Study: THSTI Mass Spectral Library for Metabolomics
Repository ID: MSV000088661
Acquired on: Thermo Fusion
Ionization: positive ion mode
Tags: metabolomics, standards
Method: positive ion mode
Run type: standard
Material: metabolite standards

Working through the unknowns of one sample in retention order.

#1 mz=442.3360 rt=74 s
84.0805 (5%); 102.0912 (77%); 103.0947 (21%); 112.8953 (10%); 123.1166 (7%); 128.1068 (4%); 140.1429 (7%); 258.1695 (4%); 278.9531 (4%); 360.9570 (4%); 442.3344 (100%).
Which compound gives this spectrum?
Tentative composition C24H45N2O5+. What was isolated is the M+1 isotope of that ion.

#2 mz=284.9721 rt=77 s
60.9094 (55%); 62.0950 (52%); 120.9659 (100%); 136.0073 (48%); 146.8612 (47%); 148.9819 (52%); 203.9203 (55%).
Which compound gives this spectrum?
Likely inorganic or metal-containing ion.

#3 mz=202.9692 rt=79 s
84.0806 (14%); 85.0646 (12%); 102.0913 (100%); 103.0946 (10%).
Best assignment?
Unassigned.

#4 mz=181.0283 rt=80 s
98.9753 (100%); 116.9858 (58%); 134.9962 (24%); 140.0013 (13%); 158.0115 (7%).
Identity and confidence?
Probably not a sample metabolite as such: calcium adduct ion, CaC6H9N2O2+.

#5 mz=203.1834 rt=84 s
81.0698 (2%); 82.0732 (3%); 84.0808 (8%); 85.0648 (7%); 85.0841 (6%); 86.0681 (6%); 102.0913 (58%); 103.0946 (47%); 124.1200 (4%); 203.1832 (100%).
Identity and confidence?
[M+H]+ of C11H23NO2, probably 4-Hydroxy-1-(2-hydroxyethyl)-2,2,6,6-tetramethylpiperidine, CC1(C)CC(O)CC(C)(C)N1CCO. What was isolated is the M+1 isotope of that ion.

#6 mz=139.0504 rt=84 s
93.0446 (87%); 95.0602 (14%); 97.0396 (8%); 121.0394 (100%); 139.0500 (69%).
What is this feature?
[M+H]+ of C6H6N2O2, probably Urocanic acid, O=C(O)C=Cc1cnc[nH]1. Likely class: Azoles.
Assigned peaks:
- 93.0446 C5H5N2+ (CH2O2 lost)
- 95.0602 C5H7N2+ (CO2 lost)
- 97.0396 C4H5N2O+ (C2H2O lost)
- 121.0394 C6H5N2O+ (H2O lost)
- 139.0500 C6H7N2O2+ (precursor)
Structure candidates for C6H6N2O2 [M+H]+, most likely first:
- Urocanic acid, O=C(O)C=Cc1cnc[nH]1: 80%
- something else: 20%

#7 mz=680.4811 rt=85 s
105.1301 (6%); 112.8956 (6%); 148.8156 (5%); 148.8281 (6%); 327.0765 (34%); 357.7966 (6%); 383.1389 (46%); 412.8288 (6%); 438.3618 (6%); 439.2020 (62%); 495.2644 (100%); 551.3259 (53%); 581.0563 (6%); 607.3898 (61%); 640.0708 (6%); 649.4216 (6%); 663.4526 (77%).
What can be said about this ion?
Composition C42H67NO4P+; not identified further.

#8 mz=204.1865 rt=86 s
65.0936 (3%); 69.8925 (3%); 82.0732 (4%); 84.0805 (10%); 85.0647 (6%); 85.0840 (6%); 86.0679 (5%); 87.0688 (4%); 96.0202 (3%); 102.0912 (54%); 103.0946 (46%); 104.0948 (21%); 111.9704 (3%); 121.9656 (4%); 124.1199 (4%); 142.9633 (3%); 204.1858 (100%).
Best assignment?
No confident match or formula.

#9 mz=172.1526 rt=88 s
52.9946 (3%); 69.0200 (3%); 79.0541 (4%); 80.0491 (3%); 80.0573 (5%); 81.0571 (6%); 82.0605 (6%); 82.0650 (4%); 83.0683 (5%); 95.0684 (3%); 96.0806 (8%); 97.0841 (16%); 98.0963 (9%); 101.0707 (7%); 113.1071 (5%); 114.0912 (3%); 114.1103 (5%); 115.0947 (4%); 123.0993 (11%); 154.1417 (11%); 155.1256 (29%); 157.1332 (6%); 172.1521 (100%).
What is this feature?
Composition C9H19N2O+; not identified further. What was isolated is the M+1 isotope of that ion.

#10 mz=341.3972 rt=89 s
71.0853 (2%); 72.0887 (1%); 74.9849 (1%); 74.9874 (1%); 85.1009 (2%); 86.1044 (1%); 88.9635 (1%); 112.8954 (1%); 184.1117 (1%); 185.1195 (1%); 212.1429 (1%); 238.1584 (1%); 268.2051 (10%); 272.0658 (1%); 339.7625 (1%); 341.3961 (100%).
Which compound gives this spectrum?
By mass alone: 85.1009 C6H13+, 71.0853 C5H11+.

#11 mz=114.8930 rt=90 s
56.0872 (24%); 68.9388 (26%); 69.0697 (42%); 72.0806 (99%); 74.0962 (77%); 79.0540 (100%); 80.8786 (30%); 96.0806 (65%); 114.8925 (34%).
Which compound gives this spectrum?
Unassigned.

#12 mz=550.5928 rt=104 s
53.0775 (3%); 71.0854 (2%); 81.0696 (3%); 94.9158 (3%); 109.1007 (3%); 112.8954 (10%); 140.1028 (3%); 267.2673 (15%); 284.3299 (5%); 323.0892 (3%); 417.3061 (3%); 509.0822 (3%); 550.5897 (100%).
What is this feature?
Tentative composition C37H76NO+.

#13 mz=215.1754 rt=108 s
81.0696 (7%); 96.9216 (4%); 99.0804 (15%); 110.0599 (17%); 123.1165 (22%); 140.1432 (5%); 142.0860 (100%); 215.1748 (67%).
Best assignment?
[M+H]+ of C11H22N2O2; best candidate, uncertain: methyl N-(2,2,6,6-tetramethylpiperidin-4-yl)carbamate, COC(=O)NC1CC(C)(C)NC(C)(C)C1.
Assigned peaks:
- 81.0696 C6H9+
- 99.0804 C6H11O+
- 110.0599 C6H8NO+
- 123.1165 C9H15+ (C2H8N2O2 lost)
- 140.1432 C9H18N+ (C2H5NO2 lost)
- 142.0860 C7H12NO2+ (C4H11N lost)
- 215.1748 C11H23N2O2+ (precursor)
Structure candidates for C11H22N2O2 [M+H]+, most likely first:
- methyl N-(2,2,6,6-tetramethylpiperidin-4-yl)carbamate, COC(=O)NC1CC(C)(C)NC(C)(C)C1: 57%
- something else: 43%

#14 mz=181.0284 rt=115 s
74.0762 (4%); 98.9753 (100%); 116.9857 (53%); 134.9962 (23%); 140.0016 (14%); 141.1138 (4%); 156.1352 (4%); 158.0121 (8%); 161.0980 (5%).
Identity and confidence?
Probably not a sample metabolite as such: calcium adduct ion, CaC6H9N2O2+.

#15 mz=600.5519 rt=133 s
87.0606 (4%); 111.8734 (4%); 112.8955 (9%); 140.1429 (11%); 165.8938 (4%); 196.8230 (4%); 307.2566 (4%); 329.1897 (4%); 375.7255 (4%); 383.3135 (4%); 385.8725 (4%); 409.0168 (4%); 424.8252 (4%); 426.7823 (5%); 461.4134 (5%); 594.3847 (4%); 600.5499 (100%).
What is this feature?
Tentative composition C35H67N8+. What was isolated is the M+1 isotope of that ion.

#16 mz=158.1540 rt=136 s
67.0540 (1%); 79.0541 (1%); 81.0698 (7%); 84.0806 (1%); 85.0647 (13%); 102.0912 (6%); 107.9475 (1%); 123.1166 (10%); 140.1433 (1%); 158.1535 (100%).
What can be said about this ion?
[M+H]+ of C9H19NO; best candidate, uncertain: 2,2,6,6-Tetramethyl-4-piperidinol, CC1(C)CC(O)CC(C)(C)N1.
Assigned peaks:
- 67.0540 C5H7+ (C4H13NO lost)
- 79.0541 C6H7+ (C3H13NO lost)
- 81.0698 C6H9+ (C3H11NO lost)
- 84.0806 C5H10N+ (C4H10O lost)
- 85.0647 C5H9O+ (C4H11N lost)
- 102.0912 C5H12NO+ (C4H8 lost)
- 123.1166 C9H15+ (H2O + NH3 lost)
- 140.1433 C9H18N+ (H2O lost)
- 158.1535 C9H20NO+ (precursor)
Structure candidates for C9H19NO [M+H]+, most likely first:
- 2,2,6,6-Tetramethyl-4-piperidinol, CC1(C)CC(O)CC(C)(C)N1: 53%
- 6-ethyl-2,2-dimethylpiperidin-4-ol, CCC1CC(O)CC(C)(C)N1: 6%
- 5-amino-1,3,3-trimethylcyclohexan-1-ol, CC1(C)CC(N)CC(C)(O)C1: 3%
- something else: 38%

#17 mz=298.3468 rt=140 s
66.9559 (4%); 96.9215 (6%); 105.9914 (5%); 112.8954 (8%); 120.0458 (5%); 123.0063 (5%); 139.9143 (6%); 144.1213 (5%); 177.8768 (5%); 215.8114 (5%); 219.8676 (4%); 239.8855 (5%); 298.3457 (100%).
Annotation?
Tentative composition C20H44N+.

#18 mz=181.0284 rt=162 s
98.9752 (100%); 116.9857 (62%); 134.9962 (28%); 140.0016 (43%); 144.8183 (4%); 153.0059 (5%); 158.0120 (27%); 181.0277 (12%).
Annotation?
Probably not a sample metabolite as such: calcium adduct ion, CaC6H9N2O2+.

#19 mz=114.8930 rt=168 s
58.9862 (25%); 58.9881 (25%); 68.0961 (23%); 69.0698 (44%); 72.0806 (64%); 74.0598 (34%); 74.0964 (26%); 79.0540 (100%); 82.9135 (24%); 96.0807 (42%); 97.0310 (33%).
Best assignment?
No annotation.
